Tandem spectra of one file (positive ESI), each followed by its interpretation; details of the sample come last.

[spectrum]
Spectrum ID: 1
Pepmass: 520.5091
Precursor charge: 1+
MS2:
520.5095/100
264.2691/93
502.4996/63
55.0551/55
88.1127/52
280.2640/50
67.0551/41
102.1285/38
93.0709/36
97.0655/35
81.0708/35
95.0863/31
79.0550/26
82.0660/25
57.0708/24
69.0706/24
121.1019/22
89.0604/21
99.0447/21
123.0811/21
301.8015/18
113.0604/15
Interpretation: Ion formula C34H66NO2+; adduct and structure open. Estimated probability 1.00. The spectrum may be mixed. RT = 35 s Collision energy 40.

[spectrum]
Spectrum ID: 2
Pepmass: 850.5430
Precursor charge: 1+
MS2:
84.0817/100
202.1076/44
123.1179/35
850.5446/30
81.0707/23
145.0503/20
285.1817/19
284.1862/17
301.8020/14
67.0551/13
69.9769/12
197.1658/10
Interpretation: By mass alone: 145.0503 C6H9O4+, 123.1179 C9H15+, 84.0817 C5H10N+, 81.0707 C6H9+, 67.0551 C5H7+. Possible markers: 84.0817 (lysine or pipecolate immonium). No formula scored well. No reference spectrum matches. RT = 73 s Collision energy 40.

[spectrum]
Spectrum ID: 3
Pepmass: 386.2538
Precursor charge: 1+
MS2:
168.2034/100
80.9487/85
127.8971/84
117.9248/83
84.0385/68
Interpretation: Tentative composition C20H36NO6+. Another ion of the same compound would help confirm this. Much of the strong signal is not assigned to this ion. RT = 23 s Collision energy 40.

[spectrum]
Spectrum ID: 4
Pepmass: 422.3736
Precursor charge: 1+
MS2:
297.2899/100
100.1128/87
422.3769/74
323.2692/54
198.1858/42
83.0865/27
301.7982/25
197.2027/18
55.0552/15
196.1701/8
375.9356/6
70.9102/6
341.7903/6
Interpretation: Fragments: 198.1858 C12H24NO+, 197.2027 C12H25N2+, 100.1128 C6H14N+, 83.0865 C6H11+. Ion C25H48N3O2+, likely [M+H]+ of C25H47N3O2; structure open. Estimated probability 0.95. RT = 64 s Collision energy 40.
Possible structures for C25H47N3O2 [M+H]+ (probability): O=C(CCCCCCCCCCCNC(=O)NC1CCCCC1)NC1CCCCC1 (in silico) 23% | other 77%

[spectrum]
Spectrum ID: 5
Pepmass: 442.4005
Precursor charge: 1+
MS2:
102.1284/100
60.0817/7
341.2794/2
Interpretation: Ranked ion formulas (unconfirmed): C25H52N3O3+ 0.89. If right, neutral C25H51N3O3, [M+H]+. If C25H52N3O3+: assigned ions: 102.1284 C6H16N+, 60.0817 C3H10N+. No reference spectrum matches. RT = 45 s Collision energy 40.

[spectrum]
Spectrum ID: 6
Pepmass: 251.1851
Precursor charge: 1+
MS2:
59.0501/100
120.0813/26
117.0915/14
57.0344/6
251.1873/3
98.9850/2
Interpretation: By mass alone: 117.0915 C6H13O2+. No formula scored well. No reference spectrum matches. RT = 29 s Collision energy 40.

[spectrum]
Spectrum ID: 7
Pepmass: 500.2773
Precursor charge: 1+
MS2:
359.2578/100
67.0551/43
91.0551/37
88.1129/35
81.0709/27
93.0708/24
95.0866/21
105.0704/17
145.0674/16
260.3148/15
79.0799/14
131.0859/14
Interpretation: Tentative composition C25H43NO7P+. This scan alone may not settle the call. Estimated probability 0.84. RT = 54 s Collision energy 40.

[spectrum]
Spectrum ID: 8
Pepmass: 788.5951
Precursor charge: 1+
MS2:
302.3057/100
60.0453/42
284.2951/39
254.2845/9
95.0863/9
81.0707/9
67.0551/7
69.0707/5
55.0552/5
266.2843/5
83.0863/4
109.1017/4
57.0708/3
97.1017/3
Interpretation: By mass alone: 95.0863 C7H11+, 81.0707 C6H9+, 69.0707 C5H9+, 67.0551 C5H7+. No formula scored well. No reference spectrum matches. RT = 90 s Collision energy 40.

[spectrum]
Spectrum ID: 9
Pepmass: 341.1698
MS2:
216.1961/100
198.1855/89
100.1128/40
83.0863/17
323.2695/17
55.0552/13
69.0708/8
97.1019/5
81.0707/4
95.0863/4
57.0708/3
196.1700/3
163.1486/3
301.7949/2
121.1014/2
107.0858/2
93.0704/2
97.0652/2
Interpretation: By mass alone: 100.1128 C6H14N+, 83.0863 C6H11+, 69.0708 C5H9+. No formula scored well. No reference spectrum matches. RT = 47 s Collision energy 40.

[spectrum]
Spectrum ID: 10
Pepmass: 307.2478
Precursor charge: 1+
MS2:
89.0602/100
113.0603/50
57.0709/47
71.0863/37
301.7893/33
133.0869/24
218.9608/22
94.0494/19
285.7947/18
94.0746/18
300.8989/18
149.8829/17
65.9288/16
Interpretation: Assigned ions: 133.0869 C6H13O3+, 113.0603 C6H9O2+, 89.0602 C4H9O2+, 71.0863 C5H11+, 57.0709 C4H9+. Ion C16H35O5+, likely [M+H]+ of C16H34O5; structure open. Class: Organooxygen compounds. Estimated probability 0.89. RT = 53 s Collision energy 40.
Possible structures for C16H34O5 [M+H]+ (probability): CCCCCCCCOCCOCCOCCOCCO 38% | other 62%

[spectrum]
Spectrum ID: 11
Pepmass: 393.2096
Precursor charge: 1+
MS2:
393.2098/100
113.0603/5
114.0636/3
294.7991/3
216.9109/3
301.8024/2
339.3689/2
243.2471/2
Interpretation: Ion formula C16H34NaO9+; adduct and structure open. Another ion of the same compound would help confirm this. RT = 26 s Collision energy 40.

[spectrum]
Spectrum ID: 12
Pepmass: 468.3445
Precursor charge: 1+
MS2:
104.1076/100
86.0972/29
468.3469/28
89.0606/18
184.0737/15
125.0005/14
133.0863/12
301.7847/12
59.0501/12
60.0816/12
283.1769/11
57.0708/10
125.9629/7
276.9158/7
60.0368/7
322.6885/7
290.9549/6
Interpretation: Assigned ions: 184.0737 C5H15NO4P+, 125.0005 C2H6O4P+, 104.1076 C5H14NO+, 86.0972 C5H12N+, 60.0816 C3H10N+, 59.0501 C3H7O+. Probably LPC O-15:0, C23H50NO6P, as [M+H]+. Estimated probability 0.82. RT = 85 s Collision energy 40.

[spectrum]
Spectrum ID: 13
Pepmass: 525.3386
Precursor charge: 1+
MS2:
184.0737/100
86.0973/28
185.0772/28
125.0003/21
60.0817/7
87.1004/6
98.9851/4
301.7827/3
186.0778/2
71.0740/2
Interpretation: Probably PC 17:0, C25H50NO8P, as [M+H]+. The selected precursor is its M+1 isotope peak. Estimated probability 0.77. RT = 94 s Collision energy 40.

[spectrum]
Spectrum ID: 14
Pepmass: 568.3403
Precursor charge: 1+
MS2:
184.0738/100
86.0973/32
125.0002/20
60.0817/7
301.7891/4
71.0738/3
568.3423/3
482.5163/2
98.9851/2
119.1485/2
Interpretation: Main product ions: 184.0738 C5H15NO4P+, 125.0002 C2H6O4P+, 86.0973 C5H12N+. Tentatively the lipid LPC 22:6 (C30H50NO7P, [M+H]+). Estimated probability 0.55. RT = 64 s Collision energy 40.

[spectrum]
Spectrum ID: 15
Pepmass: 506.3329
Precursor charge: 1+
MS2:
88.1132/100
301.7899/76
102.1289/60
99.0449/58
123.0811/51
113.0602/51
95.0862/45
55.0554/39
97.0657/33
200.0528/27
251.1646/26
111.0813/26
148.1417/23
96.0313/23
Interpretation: By mass alone: 123.0811 C8H11O+, 113.0602 C6H9O2+, 102.1289 C6H16N+, 99.0449 C5H7O2+, 88.1132 C5H14N+. No formula scored well. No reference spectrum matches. RT = 39 s Collision energy 40.

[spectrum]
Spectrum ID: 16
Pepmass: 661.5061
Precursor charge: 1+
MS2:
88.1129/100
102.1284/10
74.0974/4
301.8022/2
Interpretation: By mass alone: 102.1284 C6H16N+, 88.1129 C5H14N+. Ranked ion formulas (unconfirmed): C39H70N2O4P+ 0.09. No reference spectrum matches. RT = 89 s Collision energy 40.

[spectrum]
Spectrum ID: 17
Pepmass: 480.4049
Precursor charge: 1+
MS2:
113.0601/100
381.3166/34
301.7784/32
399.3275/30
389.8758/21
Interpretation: Assigned ions: 381.3166 C27H41O+, 113.0601 C6H9O2+. Tentative composition C29H54NO4+. Estimated probability 0.87. RT = 63 s Collision energy 40.

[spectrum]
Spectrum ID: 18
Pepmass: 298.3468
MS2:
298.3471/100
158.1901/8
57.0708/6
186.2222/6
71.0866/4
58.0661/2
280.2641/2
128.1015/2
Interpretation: Fragment formulas: 186.2222 C12H28N+, 57.0708 C4H9+. Ion formula C20H44N+; adduct and structure open. Class: Organonitrogen compounds. Estimated probability 1.00. RT = 78 s Collision energy 40.

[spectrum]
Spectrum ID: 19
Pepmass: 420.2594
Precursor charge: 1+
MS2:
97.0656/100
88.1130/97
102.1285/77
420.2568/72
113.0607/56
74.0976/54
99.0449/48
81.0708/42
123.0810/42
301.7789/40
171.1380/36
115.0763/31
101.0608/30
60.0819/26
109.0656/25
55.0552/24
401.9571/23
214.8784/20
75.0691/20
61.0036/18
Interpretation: Ranked ion formulas (unconfirmed): C20H38NO8+ 0.76. If C20H38NO8+: assigned ions: 123.0810 C8H11O+, 115.0763 C6H11O2+, 113.0607 C6H9O2+, 99.0449 C5H7O2+, 97.0656 C6H9O+, 81.0708 C6H9+. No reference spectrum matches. RT = 30 s Collision energy 40.

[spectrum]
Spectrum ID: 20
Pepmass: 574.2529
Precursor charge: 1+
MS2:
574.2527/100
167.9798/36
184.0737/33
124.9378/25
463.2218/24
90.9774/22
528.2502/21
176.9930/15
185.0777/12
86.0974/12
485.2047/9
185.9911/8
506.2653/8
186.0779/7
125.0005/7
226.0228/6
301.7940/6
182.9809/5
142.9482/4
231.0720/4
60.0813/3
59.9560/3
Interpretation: Losses from the precursor: CH2O2 to 528.2502. By mass alone: 86.0974 C5H12N+, 60.0813 C3H10N+. No formula scored well. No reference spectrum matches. RT = 78 s Collision energy 40.

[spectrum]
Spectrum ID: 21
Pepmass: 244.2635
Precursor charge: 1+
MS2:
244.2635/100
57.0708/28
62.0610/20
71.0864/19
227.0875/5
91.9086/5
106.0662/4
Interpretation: By mass alone: 71.0864 C5H11+. No formula scored well. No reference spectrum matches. RT = 44 s Collision energy 40.

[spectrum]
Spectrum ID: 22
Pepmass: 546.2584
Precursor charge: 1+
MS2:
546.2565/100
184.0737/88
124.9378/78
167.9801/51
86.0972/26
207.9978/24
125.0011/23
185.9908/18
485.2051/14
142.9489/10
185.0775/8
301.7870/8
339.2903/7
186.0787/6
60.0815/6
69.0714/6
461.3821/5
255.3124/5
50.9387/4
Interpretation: By mass alone: 86.0972 C5H12N+, 60.0815 C3H10N+. No formula scored well. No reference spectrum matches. RT = 69 s Collision energy 40.

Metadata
Organism: Homo sapiens; Rickettsia parkeri
Acquired on: Thermo Q Exactive HF hybrid Orbitrap
Treatment: Rickettsia parkeri infection
Strain: A549
Material: A549 cells
Time: 4 days
Study: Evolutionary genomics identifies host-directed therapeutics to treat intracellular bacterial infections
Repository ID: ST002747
